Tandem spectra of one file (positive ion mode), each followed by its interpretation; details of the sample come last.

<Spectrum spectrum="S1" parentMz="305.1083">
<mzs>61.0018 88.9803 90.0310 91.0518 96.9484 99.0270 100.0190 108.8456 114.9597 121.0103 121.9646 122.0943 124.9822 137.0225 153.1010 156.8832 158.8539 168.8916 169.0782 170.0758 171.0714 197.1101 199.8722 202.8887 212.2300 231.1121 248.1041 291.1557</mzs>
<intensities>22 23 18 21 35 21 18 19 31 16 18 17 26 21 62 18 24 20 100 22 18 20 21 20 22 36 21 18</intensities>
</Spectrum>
C12H21N2O3PS, seen as [M+H]+; assigned to diazinon, CCOP(=S)(OCC)Oc1cc(C)nc(C(C)C)n1. tR 416 s.

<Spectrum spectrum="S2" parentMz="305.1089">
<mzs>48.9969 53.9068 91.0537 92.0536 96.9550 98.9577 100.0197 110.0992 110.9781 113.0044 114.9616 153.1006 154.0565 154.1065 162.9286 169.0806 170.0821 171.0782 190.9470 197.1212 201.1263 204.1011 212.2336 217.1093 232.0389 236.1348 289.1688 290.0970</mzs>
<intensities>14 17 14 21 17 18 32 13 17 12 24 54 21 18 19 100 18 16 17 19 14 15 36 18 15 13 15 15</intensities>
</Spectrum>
Tentatively diazinon, CCOP(=S)(OCC)Oc1cc(C)nc(C(C)C)n1 (C12H21N2O3PS, [M+H]+). tR 418 s.

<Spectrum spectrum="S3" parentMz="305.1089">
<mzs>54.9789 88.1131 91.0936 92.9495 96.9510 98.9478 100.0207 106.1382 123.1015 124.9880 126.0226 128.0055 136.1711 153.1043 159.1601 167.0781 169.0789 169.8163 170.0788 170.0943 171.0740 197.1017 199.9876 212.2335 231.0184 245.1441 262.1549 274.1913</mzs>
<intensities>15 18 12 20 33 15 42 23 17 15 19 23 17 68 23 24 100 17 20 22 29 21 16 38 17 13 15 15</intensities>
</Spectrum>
Tentatively diazinon, CCOP(=S)(OCC)Oc1cc(C)nc(C(C)C)n1 (C12H21N2O3PS, [M+H]+). Confidence 0.58. tR 419 s.
Assigned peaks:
- 170.0943 C5H17NO3P+
- 100.0207 C4H6NS+
- 88.1131 C5H14N+
Candidates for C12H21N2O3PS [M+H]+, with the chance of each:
- diazinon, CCOP(=S)(OCC)Oc1cc(C)nc(C(C)C)n1: 0.58
- not listed: 0.42

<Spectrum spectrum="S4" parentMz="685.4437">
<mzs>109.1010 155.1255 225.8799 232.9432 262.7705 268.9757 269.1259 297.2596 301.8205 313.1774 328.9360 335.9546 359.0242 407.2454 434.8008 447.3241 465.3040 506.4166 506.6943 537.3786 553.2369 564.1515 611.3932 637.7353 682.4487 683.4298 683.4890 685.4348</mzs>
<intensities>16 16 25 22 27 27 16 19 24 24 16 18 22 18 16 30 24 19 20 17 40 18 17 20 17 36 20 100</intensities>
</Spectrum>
Tentative composition C42H63NaO4P+. Another ion of the same compound would help confirm this. Much of the strong signal is not assigned to this ion. tR 421 s.

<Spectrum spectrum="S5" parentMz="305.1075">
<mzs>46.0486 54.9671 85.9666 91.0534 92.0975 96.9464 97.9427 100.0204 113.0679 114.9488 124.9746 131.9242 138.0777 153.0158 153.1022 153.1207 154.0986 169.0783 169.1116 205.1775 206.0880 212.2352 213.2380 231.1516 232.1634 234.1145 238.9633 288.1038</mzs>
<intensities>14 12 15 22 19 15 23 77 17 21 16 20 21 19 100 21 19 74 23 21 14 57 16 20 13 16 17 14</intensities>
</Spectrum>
Composition C12H22N2O3PS+; not identified further. tR 434 s.

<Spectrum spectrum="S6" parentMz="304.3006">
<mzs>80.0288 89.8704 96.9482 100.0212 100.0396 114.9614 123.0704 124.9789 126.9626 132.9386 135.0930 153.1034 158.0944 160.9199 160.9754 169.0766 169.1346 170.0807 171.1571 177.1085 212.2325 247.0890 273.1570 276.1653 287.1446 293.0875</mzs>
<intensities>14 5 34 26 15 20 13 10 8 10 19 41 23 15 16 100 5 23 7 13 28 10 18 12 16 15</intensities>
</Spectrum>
Composition C21H38N+; not identified further. This scan alone may not settle the call. Much of the strong signal is not assigned to this ion. tR 436 s.

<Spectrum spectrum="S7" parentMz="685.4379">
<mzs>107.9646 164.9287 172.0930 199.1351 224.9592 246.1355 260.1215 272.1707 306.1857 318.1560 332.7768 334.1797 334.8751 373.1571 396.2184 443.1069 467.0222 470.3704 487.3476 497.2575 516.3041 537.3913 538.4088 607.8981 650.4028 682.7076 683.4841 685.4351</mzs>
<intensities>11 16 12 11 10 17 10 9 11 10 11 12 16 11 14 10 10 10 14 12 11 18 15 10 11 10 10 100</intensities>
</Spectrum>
Composition C42H63NaO4P+; not identified further. Another ion of the same compound would help confirm this. tR 437 s.

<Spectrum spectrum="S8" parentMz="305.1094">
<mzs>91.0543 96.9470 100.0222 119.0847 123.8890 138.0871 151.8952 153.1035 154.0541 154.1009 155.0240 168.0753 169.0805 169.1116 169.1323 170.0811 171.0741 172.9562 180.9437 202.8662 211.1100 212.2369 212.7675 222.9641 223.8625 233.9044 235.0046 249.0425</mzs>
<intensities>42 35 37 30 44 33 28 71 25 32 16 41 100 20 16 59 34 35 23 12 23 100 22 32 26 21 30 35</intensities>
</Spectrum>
Tentatively diazinon, CCOP(=S)(OCC)Oc1cc(C)nc(C(C)C)n1 (C12H21N2O3PS, [M+H]+). Much of the strong signal is not assigned to this ion. tR 438 s.

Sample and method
Acquired on: maXis
Preparation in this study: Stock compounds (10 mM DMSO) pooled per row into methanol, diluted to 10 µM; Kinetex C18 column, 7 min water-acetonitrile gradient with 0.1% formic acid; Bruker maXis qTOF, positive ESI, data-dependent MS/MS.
Study design: A library of known pharmacologically active compounds was pooled by plate row and analysed by LC-MS/MS to build reference spectra for a spectral library. Each run holds a pool of compounds from one library stock plate, with no biological comparison.
Dose: 10 µM
Run type: standard
Extract: methanol
Project: NIH Pharmacologically Active Library
Accession: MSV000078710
